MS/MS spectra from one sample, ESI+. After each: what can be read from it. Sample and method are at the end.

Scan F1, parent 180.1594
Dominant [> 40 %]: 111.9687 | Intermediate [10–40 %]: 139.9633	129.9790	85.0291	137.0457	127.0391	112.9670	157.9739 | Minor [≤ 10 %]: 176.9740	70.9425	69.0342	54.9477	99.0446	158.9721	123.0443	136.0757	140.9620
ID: Likely inorganic or metal-containing ion. This scan alone may not settle the call. It comes off at 0.8 min.

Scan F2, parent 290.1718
Dominant [> 40 %]: 86.0970 [C5H12N+]	268.8907	173.1287 [C8H17N2O2+]	85.0290 [C4H5O2+]	250.8808 | Intermediate [10–40 %]: 201.1236 [C9H17N2O3+ (loss of C3H7NO2)]	231.0870	177.0871 [C6H13N2O4+]	129.0547 [C6H9O3+]	267.8828	60.0452 [C2H6NO+]	188.9247	174.1322	60.0816 [C3H10N+]	101.0603 [C5H9O2+] | Minor [≤ 10 %]: 88.0400 [C3H6NO2+]	169.0860 [C9H13O3+]	170.9148	84.0449 [C4H6NO+]	70.0659 [C4H8N+]	193.8661	134.0449 [C4H8NO4+]
ID: Ion C12H24N3O5+, likely [M+H]+ of C12H23N3O5; structure open. It comes off at 0.6 min.

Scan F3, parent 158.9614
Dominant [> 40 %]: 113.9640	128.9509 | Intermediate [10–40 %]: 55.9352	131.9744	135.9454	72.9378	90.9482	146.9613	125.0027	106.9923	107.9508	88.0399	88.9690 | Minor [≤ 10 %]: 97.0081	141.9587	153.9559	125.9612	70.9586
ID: Likely inorganic or metal-containing ion. It comes off at 0.6 min.

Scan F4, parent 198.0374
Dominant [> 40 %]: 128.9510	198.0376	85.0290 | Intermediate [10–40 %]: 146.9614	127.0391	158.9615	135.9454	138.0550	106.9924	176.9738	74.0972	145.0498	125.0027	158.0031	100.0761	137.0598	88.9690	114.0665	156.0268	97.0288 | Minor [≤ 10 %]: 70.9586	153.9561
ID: Best ion formula, uncertain: C6H9NNaO5+. This scan alone may not settle the call. Some main peaks are unassigned, so the spectrum may be mixed. It comes off at 0.4 min.

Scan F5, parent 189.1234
Dominant [> 40 %]: 86.0970 [C5H12N+]	132.1021 [C6H14NO2+ (loss of C2H3NO)] | Intermediate [10–40 %]: 143.1180 [C7H15N2O+ (loss of CH2O2)]	130.0500 [C5H8NO3+ (loss of C3H9N)] | Minor [≤ 10 %]: 84.0450 [C4H6NO+]	87.1003	148.0606	144.1214
ID: Ion C8H17N2O3+, likely [M+H]+ of C8H16N2O3; structure open. Likely class: Carboxylic acids and derivatives. It comes off at 0.7 min.
Possible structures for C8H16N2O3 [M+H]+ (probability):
- Gly-Leu, CC(C)CC(NC(=O)CN)C(=O)O (0.30)
- Gly-Ile, CCC(C)C(NC(=O)CN)C(=O)O (0.07)
- not listed (0.63)

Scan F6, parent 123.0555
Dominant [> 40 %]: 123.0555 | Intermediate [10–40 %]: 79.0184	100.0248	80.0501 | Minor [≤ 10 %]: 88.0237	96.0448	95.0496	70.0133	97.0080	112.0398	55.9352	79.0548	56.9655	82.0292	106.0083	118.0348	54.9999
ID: [M+H]+ of C6H6N2O, probably Nicotinamide, NC(=O)c1cccnc1. It comes off at 0.8 min.

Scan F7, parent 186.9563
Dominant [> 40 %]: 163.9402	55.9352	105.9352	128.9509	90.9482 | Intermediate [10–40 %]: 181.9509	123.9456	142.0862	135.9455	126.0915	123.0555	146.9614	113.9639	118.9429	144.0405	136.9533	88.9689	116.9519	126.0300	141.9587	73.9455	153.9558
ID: Likely inorganic or metal-containing ion. It comes off at 0.8 min.

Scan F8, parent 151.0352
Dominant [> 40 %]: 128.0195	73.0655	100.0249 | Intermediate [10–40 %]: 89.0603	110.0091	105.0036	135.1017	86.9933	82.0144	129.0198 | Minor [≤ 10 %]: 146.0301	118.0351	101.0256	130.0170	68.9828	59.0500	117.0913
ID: Likely magnesium adduct ion: MgC5H7N2O2+. It comes off at 0.8 min.

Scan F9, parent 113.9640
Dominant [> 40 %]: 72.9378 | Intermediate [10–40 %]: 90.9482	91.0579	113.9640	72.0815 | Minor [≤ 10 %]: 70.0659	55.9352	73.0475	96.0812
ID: Likely iron adduct ion: FeC2H4NO+. It comes off at 0.4 min.

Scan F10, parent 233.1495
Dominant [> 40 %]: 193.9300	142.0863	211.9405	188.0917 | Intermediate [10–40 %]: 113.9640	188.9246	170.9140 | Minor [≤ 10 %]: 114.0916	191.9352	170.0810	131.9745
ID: Mass differences fit C2H7N to 188.0917, C3H9NO2 to 142.0863. Low-mass fragments fit 142.0863 C7H12NO2+, 114.0916 C6H12NO+. It comes off at 0.9 min.

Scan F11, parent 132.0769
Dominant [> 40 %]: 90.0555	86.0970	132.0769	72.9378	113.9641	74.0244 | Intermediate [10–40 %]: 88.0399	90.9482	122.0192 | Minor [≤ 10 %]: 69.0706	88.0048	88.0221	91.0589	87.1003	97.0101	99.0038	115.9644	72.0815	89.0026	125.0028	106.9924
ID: [M+H]+ of C4H9N3O2; best candidate, uncertain: Creatine, CN(CC(=O)O)C(=N)N. It comes off at 0.8 min.

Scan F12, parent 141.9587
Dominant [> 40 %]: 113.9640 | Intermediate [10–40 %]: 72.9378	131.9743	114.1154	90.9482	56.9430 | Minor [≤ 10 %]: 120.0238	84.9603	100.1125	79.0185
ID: Likely inorganic or metal-containing ion. It comes off at 0.8 min.

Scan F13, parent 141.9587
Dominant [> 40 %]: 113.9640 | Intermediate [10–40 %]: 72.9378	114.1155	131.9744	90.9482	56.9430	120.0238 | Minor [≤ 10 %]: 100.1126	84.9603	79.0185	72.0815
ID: Likely inorganic or metal-containing ion. It comes off at 0.6 min.

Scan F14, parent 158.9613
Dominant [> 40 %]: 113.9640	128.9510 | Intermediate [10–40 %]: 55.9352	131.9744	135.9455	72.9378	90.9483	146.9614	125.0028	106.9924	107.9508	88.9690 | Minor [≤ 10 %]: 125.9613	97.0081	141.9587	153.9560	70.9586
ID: Likely inorganic or metal-containing ion. It comes off at 1.0 min.

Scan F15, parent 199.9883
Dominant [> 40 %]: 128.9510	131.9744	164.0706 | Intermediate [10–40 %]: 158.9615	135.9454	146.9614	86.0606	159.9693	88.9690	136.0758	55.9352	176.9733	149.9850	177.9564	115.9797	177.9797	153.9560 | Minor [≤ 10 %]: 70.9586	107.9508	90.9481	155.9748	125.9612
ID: Likely inorganic or metal-containing ion. It comes off at 0.9 min.

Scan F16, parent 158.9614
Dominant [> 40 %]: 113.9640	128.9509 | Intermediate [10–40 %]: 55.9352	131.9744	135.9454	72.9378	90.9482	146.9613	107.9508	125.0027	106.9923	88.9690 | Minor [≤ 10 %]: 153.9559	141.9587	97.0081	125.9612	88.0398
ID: Likely inorganic or metal-containing ion. It comes off at 0.8 min.

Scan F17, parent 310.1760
Dominant [> 40 %]: 213.1235 [C10H17N2O3+ (loss of C5H7NO)]	70.0658 [C4H8N+] | Intermediate [10–40 %]: 310.1761 [precursor]	116.0709 [C5H10NO2+]	126.0552 [C6H8NO2+]	98.0605 [C5H8NO+]	214.1269	195.1128 [C10H15N2O2+] | Minor [≤ 10 %]: 113.0602 [C6H9O2+]	165.0547 [C9H9O3+]	136.0759 [C8H10NO+]	167.1181 [C9H15N2O+]	71.0692	182.0814 [C9H12NO3+]
ID: Likely Pro-Pro-Pro, O=C(O)C1CCCN1C(=O)C1CCCN1C(=O)C1CCCN1 or a close isomer (C15H23N3O4, [M+H]+). Likely class: Polypeptides. It comes off at 0.6 min.
Possible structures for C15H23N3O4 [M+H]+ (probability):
- Pro-Pro-Pro, O=C(O)C1CCCN1C(=O)C1CCCN1C(=O)C1CCCN1 (0.77)
- not listed (0.23)

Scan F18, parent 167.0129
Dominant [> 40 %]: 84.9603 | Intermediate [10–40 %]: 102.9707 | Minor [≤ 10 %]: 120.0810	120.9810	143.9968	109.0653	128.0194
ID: Likely calcium adduct ion: CaC5H7N2O2+. It comes off at 0.8 min.

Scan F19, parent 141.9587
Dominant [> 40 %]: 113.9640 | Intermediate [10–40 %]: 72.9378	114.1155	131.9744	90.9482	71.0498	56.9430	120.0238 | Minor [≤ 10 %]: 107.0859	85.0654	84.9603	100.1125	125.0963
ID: Likely inorganic or metal-containing ion. It comes off at 1.0 min.

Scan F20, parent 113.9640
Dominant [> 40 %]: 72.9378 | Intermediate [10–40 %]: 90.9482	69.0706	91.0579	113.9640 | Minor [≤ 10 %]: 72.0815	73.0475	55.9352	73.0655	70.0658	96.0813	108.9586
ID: Likely iron adduct ion: FeC2H4NO+. It comes off at 0.8 min.

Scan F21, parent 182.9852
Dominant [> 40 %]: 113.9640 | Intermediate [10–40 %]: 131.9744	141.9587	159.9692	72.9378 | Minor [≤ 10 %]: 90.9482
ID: Likely inorganic or metal-containing ion. It comes off at 1.0 min.

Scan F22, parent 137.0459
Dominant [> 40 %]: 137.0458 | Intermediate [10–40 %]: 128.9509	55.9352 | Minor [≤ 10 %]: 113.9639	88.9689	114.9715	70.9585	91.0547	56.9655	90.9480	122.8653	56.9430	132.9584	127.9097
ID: Best ion formula, uncertain: C5H5N4O+. This scan alone may not settle the call. It comes off at 0.8 min.

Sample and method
Sample origin: Homo sapiens
Instrument: Q Exactive
Study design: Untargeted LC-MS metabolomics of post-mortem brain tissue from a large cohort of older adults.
Sample: material: brain tissue
Data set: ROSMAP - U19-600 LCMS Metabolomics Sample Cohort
